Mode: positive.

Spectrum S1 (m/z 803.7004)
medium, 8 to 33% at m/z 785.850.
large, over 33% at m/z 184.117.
Ion formula probably C46H96N2O6P+. Some main peaks are unassigned, so the spectrum may be mixed. Eluted at 24.1 min.

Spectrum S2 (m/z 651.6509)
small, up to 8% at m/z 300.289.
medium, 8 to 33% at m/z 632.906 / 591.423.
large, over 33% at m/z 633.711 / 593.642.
Likely inorganic or metal-containing ion. This scan alone may not settle the call. (p = 0.78). Eluted at 24.0 min.

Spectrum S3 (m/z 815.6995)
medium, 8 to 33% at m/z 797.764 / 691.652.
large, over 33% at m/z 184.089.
Likely the lipid SM 42:1;O2 (C47H95N2O6P, [M+H]+). (p = 0.79). Eluted at 24.0 min.

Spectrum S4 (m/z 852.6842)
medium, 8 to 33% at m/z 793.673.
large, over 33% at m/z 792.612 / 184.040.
Likely the lipid PC O-42:4 (C50H94NO7P, [M+H]+). This scan alone may not settle the call. (p = 0.84). Eluted at 24.1 min.
Peak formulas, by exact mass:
- 793.673: C48H92NO5P+•
- 184.040: C11H6NO2+

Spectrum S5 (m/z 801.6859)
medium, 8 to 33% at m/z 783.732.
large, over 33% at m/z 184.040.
Ion formula probably C46H94N2O6P+. This scan alone may not settle the call. Eluted at 24.1 min.

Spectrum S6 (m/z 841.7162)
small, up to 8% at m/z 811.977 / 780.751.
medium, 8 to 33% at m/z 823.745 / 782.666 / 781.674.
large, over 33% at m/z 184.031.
Likely the lipid SM 44:2;O2 (C49H97N2O6P, [M+H]+). This scan alone may not settle the call. (p = 0.76). Eluted at 24.1 min.

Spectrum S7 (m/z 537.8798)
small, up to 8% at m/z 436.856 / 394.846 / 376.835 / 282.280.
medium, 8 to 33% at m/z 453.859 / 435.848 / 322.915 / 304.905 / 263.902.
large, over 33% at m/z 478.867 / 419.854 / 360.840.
Likely inorganic or metal-containing ion. (p = 0.80). Eluted at 24.1 min.

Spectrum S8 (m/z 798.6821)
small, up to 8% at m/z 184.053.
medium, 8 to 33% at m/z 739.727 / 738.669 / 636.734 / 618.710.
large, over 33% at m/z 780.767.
Ion formula C47H92NO8+; adduct and structure open. This scan alone may not settle the call. Eluted at 24.0 min.

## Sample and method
Sample origin: Homo sapiens
Mass spectrometer: LTQ Velos ETD
Study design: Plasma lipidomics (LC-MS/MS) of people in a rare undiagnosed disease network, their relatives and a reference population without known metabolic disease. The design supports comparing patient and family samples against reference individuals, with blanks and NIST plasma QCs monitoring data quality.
Material: blood plasma
Method: LC-MS/MS lipidomics positive mode
Clinical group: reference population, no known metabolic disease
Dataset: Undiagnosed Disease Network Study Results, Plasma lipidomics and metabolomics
